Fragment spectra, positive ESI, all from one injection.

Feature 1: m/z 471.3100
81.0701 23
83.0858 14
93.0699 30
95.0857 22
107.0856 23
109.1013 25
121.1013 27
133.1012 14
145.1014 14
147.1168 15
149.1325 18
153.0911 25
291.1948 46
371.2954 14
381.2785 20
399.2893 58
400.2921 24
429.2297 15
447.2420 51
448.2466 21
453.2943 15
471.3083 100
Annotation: Composition C29H43O5+; not identified further. A better scan would help confirm this. Estimated probability 0.96. Elutes at 279 s.
Fragment ions: 81.0701 = C6H9+; 83.0858 = C6H11+; 93.0699 = C7H9+; 95.0857 = C7H11+; 107.0856 = C8H11+; 109.1013 = C8H13+; 133.1012 = C10H13+; 145.1014 = C11H13+; 147.1168 = C11H15+; 149.1325 = C11H17+; 153.0911 = C9H13O2+; 291.1948 = C18H27O3+ (C11H16O2 lost); 371.2954 = C25H39O2+ (C4H4O3 lost); 381.2785 = C26H37O2+ (C3H6O3 lost); 399.2893 = C26H39O3+ (C3H4O2 lost); 471.3083 = precursor

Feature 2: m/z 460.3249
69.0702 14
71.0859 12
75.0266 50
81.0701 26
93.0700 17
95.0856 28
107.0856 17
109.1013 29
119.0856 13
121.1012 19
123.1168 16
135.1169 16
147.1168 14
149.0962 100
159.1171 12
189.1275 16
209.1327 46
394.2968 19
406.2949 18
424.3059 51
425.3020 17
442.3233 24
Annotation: Precursor loses 2 H2O to 424.3059, 3 H2O to 406.2949. Low-mass fragments fit 159.1171 C12H15+, 147.1168 C11H15+, 135.1169 C10H15+, 123.1168 C9H15+, 119.0856 C9H11+, 109.1013 C8H13+, 107.0856 C8H11+, 95.0856 C7H11+, 93.0700 C7H9+, 81.0701 C6H9+, 71.0859 C5H11+, 69.0702 C5H9+. Elutes at 279 s.

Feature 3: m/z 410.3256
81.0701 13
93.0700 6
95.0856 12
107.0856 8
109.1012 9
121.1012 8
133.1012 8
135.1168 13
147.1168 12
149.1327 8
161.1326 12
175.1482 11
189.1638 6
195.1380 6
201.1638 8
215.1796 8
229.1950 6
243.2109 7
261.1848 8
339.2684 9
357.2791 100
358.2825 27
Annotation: [M+NH4]+ of C24H40O4; probably Deoxycholic acid, CC(CCC(=O)O)C1CCC2C3CCC4CC(O)CCC4(C)C3CC(O)C12C or a near isomer. Likely class: Steroids and steroid derivatives. Estimated probability 0.84. Elutes at 280 s.
Chance of each structure for C24H40O4 [M+NH4]+: 0.41 Deoxycholic acid, CC(CCC(=O)O)C1CCC2C3CCC4CC(O)CCC4(C)C3CC(O)C12C; 0.08 Hyodeoxycholic acid, CC(CCC(=O)O)C1CCC2C3CC(O)C4CC(O)CCC4(C)C3CCC12C; 0.08 ChenoDeoxyCholic acid, CC(CCC(=O)O)C1CCC2C3C(O)CC4CC(O)CCC4(C)C3CCC12C; 0.04 CC(CCC(=O)O)C1CCC2C3CCC4CC(O)CCC4(C)C3C(O)CC12C; 0.04 11beta,12beta-Dihydroxy-5beta-cholan-24-oic Acid, CC(CCC(=O)O)C1CCC2C3CCC4CCCCC4(C)C3C(O)C(O)C12C; 0.35 not listed
Fragment ions: 81.0701 = C6H9+; 93.0700 = C7H9+; 95.0856 = C7H11+; 107.0856 = C8H11+; 109.1012 = C8H13+; 133.1012 = C10H13+; 135.1168 = C10H15+; 147.1168 = C11H15+; 149.1327 = C11H17+; 161.1326 = C12H17+; 175.1482 = C13H19+; 189.1638 = C14H21+; 195.1380 = C12H19O2+; 201.1638 = C15H21+; 215.1796 = C16H23+ (C8H21NO4 lost); 339.2684 = C24H35O+ (H9NO3 lost); 357.2791 = C24H37O2+ (2 H2O + NH3 lost)

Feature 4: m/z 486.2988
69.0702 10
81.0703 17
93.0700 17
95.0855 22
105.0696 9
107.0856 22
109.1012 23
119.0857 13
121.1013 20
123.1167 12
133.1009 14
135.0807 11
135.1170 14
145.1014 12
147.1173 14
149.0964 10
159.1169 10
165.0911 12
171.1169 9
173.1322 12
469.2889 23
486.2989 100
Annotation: Low-mass fragments fit 173.1322 C13H17+, 171.1169 C13H15+, 159.1169 C12H15+, 149.0964 C10H13O+, 147.1173 C11H15+, 145.1014 C11H13+, 135.1170 C10H15+, 135.0807 C9H11O+, 133.1009 C10H13+, 123.1167 C9H15+, 119.0857 C9H11+, 109.1012 C8H13+, 107.0856 C8H11+, 105.0696 C8H9+, 95.0855 C7H11+, 93.0700 C7H9+, 81.0703 C6H9+, 69.0702 C5H9+. Elutes at 282 s.

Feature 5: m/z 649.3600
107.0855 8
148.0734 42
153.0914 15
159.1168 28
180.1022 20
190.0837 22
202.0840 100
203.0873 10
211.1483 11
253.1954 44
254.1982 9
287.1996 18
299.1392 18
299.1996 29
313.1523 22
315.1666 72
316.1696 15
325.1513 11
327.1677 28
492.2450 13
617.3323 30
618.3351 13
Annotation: Best ion formula, uncertain: C34H50N4NaO7+. Estimated probability 0.50. Elutes at 282 s.
Fragment ions: 107.0855 = C8H11+; 148.0734 = C7H11NNaO+; 153.0914 = C9H13O2+; 159.1168 = C12H15+; 180.1022 = C10H14NO2+; 190.0837 = C9H13NNaO2+; 202.0840 = C10H13NNaO2+; 211.1483 = C16H19+; 253.1954 = C19H25+; 492.2450 = C26H35N3NaO5+ (C8H15NO2 lost); 617.3323 = C33H46N4NaO6+ (CH4O lost)

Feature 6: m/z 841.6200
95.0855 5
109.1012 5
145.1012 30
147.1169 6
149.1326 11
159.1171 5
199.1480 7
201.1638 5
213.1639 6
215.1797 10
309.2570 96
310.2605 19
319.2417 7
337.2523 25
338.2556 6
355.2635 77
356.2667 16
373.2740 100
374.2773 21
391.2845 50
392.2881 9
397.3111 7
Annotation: Low-mass fragments fit 149.1326 C11H17+, 147.1169 C11H15+, 145.1012 C11H13+, 109.1012 C8H13+. Elutes at 285 s.

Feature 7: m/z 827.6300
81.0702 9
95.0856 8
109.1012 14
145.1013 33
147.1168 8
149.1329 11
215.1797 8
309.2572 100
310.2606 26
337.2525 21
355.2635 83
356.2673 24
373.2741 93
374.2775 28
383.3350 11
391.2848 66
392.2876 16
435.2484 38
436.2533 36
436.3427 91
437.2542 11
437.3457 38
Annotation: Low-mass fragments fit 149.1329 C11H17+, 147.1168 C11H15+, 145.1013 C11H13+, 109.1012 C8H13+, 95.0856 C7H11+, 81.0702 C6H9+. Elutes at 285 s.

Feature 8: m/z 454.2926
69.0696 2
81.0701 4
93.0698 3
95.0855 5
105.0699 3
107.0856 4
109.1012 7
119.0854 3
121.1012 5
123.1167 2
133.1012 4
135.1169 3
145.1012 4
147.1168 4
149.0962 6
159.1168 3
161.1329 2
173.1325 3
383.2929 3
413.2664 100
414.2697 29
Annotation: Best ion formula, uncertain: C26H41NNaO4+. Another ion of the same compound would help confirm this. Estimated probability 0.63. Elutes at 287 s.
Fragment ions: 81.0701 = C6H9+; 95.0855 = C7H11+; 109.1012 = C8H13+; 149.0962 = C10H13O+

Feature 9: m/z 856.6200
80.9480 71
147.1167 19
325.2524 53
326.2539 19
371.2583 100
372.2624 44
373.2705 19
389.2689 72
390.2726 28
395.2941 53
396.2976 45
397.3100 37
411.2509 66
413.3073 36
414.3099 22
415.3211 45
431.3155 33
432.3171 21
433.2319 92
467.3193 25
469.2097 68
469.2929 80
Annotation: Low-mass fragments fit 147.1167 C11H15+. Elutes at 288 s.

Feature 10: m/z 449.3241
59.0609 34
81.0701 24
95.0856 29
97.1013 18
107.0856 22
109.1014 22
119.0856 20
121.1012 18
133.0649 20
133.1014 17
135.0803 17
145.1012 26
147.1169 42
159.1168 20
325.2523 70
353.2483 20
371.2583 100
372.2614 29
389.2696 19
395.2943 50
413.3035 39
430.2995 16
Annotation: Likely formula C27H44O5 ([M+H]+, ion C27H45O5+). Likely class: Steroids and steroid derivatives. Estimated probability 0.71. Elutes at 289 s.
Fragment ions: 81.0701 = C6H9+; 95.0856 = C7H11+; 97.1013 = C7H13+; 107.0856 = C8H11+; 109.1014 = C8H13+; 119.0856 = C9H11+; 133.0649 = C9H9O+; 133.1014 = C10H13+; 135.0803 = C9H11O+; 145.1012 = C11H13+; 147.1169 = C11H15+; 159.1168 = C12H15+; 353.2483 = C24H33O2+ (C3H12O3 lost); 371.2583 = C24H35O3+ (C3H10O2 lost); 389.2696 = C24H37O4+ (C3H8O lost); 395.2943 = C27H39O2+ (3 H2O lost); 413.3035 = C27H41O3+ (2 H2O lost)

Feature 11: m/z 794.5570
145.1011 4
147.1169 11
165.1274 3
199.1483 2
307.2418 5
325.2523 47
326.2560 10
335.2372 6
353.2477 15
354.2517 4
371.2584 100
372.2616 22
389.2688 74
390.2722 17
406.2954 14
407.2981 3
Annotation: [2M+NH4]+ of C24H36O4; best candidate, uncertain: 3,12-Diketocholanic acid, CC(CCC(=O)O)C1CCC2C3CCC4CC(=O)CCC4(C)C3CC(=O)C12C. Likely class: Steroids and steroid derivatives. Another ion of the same compound would help confirm this. Estimated probability 0.59. Elutes at 289 s.
Fragment ions: 147.1169 = C11H15+; 307.2418 = C23H31+; 325.2523 = C23H33O+; 335.2372 = C24H31O+; 353.2477 = C24H33O2+; 371.2584 = C24H35O3+; 389.2688 = C24H37O4+; 406.2954 = C24H40NO4+

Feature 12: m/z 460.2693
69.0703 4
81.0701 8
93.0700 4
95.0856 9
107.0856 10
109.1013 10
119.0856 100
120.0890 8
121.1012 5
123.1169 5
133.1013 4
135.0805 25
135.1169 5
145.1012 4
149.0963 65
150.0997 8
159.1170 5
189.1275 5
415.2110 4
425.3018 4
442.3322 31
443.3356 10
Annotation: Likely formula C26H34O6 ([M+NH4]+, ion C26H38NO6+). Estimated probability 0.71. Elutes at 291 s.
Fragment ions: 69.0703 = C5H9+; 81.0701 = C6H9+; 95.0856 = C7H11+; 107.0856 = C8H11+; 109.1013 = C8H13+; 119.0856 = C9H11+; 123.1169 = C9H15+; 135.0805 = C9H11O+; 135.1169 = C10H15+; 149.0963 = C10H13O+; 159.1170 = C12H15+; 189.1275 = C13H17O+; 415.2110 = C24H31O6+ (C2H7N lost)

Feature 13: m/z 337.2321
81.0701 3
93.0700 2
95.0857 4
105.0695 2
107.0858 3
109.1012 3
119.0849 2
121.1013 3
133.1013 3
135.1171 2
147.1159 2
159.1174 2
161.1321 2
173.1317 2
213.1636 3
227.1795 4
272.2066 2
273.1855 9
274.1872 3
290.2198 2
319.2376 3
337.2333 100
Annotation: Low-mass fragments fit 161.1321 C12H17+, 159.1174 C12H15+, 135.1171 C10H15+, 133.1013 C10H13+, 119.0849 C9H11+, 109.1012 C8H13+, 107.0858 C8H11+, 105.0695 C8H9+, 95.0857 C7H11+, 93.0700 C7H9+, 81.0701 C6H9+. Elutes at 292 s.

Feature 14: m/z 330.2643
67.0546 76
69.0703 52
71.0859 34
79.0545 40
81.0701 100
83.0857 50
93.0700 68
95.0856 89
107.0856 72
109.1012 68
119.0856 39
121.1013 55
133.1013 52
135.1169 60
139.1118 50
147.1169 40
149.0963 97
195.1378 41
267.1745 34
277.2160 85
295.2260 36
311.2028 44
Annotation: Tentatively CCCCCC1OC1CC1OC1CCCCCCCC(=O)O or a related isomer (C18H32O4, [M+NH4]+). Estimated probability 0.51. Elutes at 294 s.
Chance of each structure for C18H32O4 [M+NH4]+: 0.41 CCCCCC1OC1CC1OC1CCCCCCCC(=O)O; 0.59 not listed
Fragment ions: 67.0546 = C5H7+; 69.0703 = C5H9+; 71.0859 = C5H11+; 79.0545 = C6H7+; 81.0701 = C6H9+; 83.0857 = C6H11+; 93.0700 = C7H9+; 95.0856 = C7H11+; 107.0856 = C8H11+; 109.1012 = C8H13+; 119.0856 = C9H11+; 133.1013 = C10H13+ (C8H23NO4 lost); 135.1169 = C10H15+ (C8H21NO4 lost); 139.1118 = C9H15O+ (C9H21NO3 lost); 147.1169 = C11H15+ (C7H21NO4 lost); 149.0963 = C10H13O+ (C8H23NO3 lost); 277.2160 = C18H29O2+ (2 H2O + NH3 lost); 295.2260 = C18H31O3+ (H2O + NH3 lost)

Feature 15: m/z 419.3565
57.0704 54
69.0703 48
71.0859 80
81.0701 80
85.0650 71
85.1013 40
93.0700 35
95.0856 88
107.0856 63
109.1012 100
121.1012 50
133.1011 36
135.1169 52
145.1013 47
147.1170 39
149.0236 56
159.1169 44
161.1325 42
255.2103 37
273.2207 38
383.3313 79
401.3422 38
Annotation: Low-mass fragments fit 161.1325 C12H17+, 159.1169 C12H15+, 147.1170 C11H15+, 145.1013 C11H13+, 135.1169 C10H15+, 133.1011 C10H13+, 109.1012 C8H13+, 107.0856 C8H11+, 95.0856 C7H11+, 93.0700 C7H9+, 85.1013 C6H13+, 81.0701 C6H9+, 71.0859 C5H11+, 69.0703 C5H9+, 57.0704 C4H9+. Elutes at 294 s.

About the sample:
Organism or sample type: Rattus norvegicus
Instrument: Q Exactive
Material: feces
Data set: ONR RatStudy
Tags: Sleep Deprivation
